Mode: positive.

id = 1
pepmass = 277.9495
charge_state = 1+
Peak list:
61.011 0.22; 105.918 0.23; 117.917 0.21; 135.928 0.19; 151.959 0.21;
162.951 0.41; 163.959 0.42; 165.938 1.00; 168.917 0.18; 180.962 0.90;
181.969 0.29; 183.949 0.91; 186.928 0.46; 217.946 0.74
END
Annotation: Reads as inorganic or metal-containing ion. tR 0.7 min.

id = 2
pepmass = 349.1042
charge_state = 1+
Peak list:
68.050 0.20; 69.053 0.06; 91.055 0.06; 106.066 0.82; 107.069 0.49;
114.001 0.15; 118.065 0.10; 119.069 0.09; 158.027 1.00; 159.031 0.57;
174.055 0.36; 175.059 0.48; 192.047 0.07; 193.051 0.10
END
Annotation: By mass alone: 118.065 C8H8N+, 106.066 C7H8N+, 91.055 C7H7+. tR 2.4 min.

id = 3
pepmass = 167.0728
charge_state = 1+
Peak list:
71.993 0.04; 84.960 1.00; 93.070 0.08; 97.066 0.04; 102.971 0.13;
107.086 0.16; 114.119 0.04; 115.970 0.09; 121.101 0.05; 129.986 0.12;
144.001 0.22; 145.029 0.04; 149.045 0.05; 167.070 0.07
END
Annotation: No annotation. tR 4.6 min.

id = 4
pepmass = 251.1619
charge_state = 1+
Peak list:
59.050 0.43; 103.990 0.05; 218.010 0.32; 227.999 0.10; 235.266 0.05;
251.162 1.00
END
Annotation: Best ion formula, uncertain: C13H24NaO3+. tR 4.9 min.

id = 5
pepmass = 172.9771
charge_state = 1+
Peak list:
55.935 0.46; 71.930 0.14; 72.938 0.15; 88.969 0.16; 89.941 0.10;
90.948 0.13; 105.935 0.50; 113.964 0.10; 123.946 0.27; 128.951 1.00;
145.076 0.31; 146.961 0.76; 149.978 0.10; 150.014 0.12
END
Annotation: Reads as inorganic or metal-containing ion. tR 5.2 min.

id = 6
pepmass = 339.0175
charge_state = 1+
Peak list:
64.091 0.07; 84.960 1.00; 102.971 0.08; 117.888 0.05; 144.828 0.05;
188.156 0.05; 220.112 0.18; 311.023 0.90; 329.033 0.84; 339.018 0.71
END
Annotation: Reads as metal adduct ion. tR 5.6 min.

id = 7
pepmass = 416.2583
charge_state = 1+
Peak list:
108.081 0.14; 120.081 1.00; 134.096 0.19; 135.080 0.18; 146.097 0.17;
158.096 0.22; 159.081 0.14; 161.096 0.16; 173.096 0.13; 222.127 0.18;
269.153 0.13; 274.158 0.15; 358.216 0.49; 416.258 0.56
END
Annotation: Tentatively Metapristone, CC#CC1(O)CCC2C3CCC4=CC(=O)CCC4=C3C(c3ccc(NC)cc3)CC21C (C28H33NO2, [M+H]+). tR 5.8 min.
Structure candidates for C28H33NO2 [M+H]+, most likely first: Metapristone, CC#CC1(O)CCC2C3CCC4=CC(=O)CCC4=C3C(c3ccc(NC)cc3)CC21C 0.61; none of these 0.39
Peaks: 108.081 C7H10N+; 120.081 C8H10N+; 134.096 C9H12N+; 135.080 C9H11O+; 146.097 C10H12N+; 158.096 C11H12N+; 159.081 C11H11O+; 161.096 C11H13O+; 173.096 C12H13O+; 222.127 C16H16N+; 269.153 C18H21O2+; 358.216 C25H28NO+ loss of C3H6O; 416.258 C28H34NO2+ precursor

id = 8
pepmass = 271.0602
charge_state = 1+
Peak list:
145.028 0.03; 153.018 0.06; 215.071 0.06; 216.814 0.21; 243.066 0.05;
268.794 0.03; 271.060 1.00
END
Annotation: The ion is C15H11O5+. tR 7.1 min.

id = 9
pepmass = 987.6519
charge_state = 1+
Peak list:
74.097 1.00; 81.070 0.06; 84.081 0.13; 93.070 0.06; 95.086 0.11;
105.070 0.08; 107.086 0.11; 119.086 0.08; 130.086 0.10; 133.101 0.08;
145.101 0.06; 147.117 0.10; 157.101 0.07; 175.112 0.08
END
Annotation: Tentatively CCOC1CCC(CC(C)C2CC(=O)C(C)C=C(C)C(OCC)C(OC)C(=O)C(C)CC(C)C=CC=CC=C(C)C(OC)CC3CCC(C)C(O)(O3)C(=O)C(=O)N3CCCCC3C(=O)O2)CC1OC or a related isomer (C55H87NO13, [M+NH4]+). tR 10.3 min.
Structure candidates for C55H87NO13 [M+NH4]+, most likely first: CCCCOC1CCC(CC(C)C2CC(=O)C(C)C=C(C)C(O)C(OC)C(=O)C(C)CC(C)C=CC=CC=C(C)C(OC)CC3CCC(C)C(O)(O3)C(=O)C(=O)N3CCCCC3C(=O)O2)CC1OC 0.06; CCOC1CCC(CC(C)C2CC(=O)C(C)C=C(C)C(OCC)C(OC)C(=O)C(C)CC(C)C=CC=CC=C(C)C(OC)CC3CCC(C)C(O)(O3)C(=O)C(=O)N3CCCCC3C(=O)O2)CC1OC 0.06; C=C1C(C)CC(C)C=CC=CC=C(C)C(OC)CC2CCC(C)C(O)(O2)C(=O)C(=O)N2CCCCC2C(=O)OC(C(C)CC2CCC(OCCOC)C(OC)C2)CC(=O)C(C)C=C(C)C(O)C1OC 0.05; CCCOC1CCC(CC(C)C2CC(=O)C(C)C=C(C)C(OC)C(OC)C(=O)C(C)CC(C)C=CC=CC=C(C)C(OC)CC3CCC(C)C(O)(O3)C(=O)C(=O)N3CCCCC3C(=O)O2)CC1OC 0.04; none of these 0.79
Peaks: 74.097 C4H12N+; 81.070 C6H9+; 84.081 C5H10N+; 93.070 C7H9+; 95.086 C7H11+; 105.070 C8H9+; 107.086 C8H11+; 119.086 C9H11+; 130.086 C6H12NO2+; 133.101 C10H13+; 145.101 C11H13+; 147.117 C11H15+; 157.101 C12H13+; 175.112 C12H15O+

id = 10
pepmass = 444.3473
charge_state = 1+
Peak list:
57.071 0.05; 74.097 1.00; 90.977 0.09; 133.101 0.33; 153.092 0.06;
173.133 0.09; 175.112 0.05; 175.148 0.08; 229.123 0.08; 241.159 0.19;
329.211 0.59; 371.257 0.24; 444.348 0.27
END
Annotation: Likely formula C28H45NO3 ([M+H]+, ion C28H46NO3+). tR 10.5 min.
Structure candidates for C28H45NO3 [M+H]+, most likely first: CC(C)CNC(=O)CCC(C)C1CCC2C3C(=O)CC4CC(=O)CCC4(C)C3CCC12C (in silico) 0.15; CC1CC2NC(=O)C=CC2(C)C2CCC3(C)C(C(C)CCC(=O)OC(C)(C)C)CCC3C12 0.03; none of these 0.82
Peaks: 57.071 C4H9+; 74.097 C4H12N+; 133.101 C10H13+; 153.092 C9H13O2+; 173.133 C13H17+; 175.112 C12H15O+; 175.148 C13H19+; 229.123 C15H17O2+; 241.159 C17H21O+; 329.211 C21H29O3+; 444.348 C28H46NO3+ precursor

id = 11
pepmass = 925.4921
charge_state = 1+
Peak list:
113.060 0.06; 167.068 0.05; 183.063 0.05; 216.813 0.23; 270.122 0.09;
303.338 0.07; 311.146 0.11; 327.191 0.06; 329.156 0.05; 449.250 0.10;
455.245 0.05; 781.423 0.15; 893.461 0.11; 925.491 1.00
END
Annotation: By mass alone: 113.060 C6H9O2+. tR 10.6 min.

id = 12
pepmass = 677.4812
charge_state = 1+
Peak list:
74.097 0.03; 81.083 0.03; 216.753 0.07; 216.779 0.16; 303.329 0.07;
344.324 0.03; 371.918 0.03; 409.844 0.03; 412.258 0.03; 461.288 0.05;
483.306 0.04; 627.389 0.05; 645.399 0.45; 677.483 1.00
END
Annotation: The ion is C34H70NaO11+. This ion alone may not settle the call. tR 10.8 min.

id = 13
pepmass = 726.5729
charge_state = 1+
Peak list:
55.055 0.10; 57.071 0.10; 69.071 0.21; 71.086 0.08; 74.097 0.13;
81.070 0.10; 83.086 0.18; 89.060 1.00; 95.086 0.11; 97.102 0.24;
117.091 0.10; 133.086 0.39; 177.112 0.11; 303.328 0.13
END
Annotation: Tentatively CCCCCCCCC=CCCCCCCCCOCCOCCOCCOCCOCCOCCOCCOCCOCCOCCO or a related isomer (C38H76O11, [M+NH4]+). tR 11.3 min.
Structure candidates for C38H76O11 [M+NH4]+, most likely first: CCCCCCCCC=CCCCCCCCCOCCOCCOCCOCCOCCOCCOCCOCCOCCOCCO 0.60; none of these 0.40
Peaks: 55.055 C4H7+; 57.071 C4H9+; 69.071 C5H9+; 71.086 C5H11+; 81.070 C6H9+; 83.086 C6H11+; 95.086 C7H11+; 97.102 C7H13+; 117.091 C6H13O2+

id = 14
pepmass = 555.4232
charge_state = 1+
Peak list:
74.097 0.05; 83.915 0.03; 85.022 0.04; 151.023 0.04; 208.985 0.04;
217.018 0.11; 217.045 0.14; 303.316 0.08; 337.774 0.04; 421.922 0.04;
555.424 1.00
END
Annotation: The ion is C30H60NaO7+. This ion alone may not settle the call. tR 11.4 min.

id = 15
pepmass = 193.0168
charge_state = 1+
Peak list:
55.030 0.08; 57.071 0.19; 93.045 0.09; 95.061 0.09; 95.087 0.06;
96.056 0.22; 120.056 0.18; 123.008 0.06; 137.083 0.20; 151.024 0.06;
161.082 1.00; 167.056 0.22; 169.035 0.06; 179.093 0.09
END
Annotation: By mass alone: 93.045 C5H5N2+. tR 14.9 min.

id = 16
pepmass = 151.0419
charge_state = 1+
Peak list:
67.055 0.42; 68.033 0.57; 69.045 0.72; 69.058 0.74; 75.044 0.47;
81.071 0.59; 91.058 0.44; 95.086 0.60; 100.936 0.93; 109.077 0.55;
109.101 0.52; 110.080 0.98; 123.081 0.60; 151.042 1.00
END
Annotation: By mass alone: 75.044 C3H7O2+. tR 16.0 min.

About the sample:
Instrument: Q Exactive HF
Preparation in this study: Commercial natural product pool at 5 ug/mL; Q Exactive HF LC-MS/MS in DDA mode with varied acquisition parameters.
Method: DDA, isolation window setting 1
Material: commercial natural products pool
Dose: 5 ug/mL
Title: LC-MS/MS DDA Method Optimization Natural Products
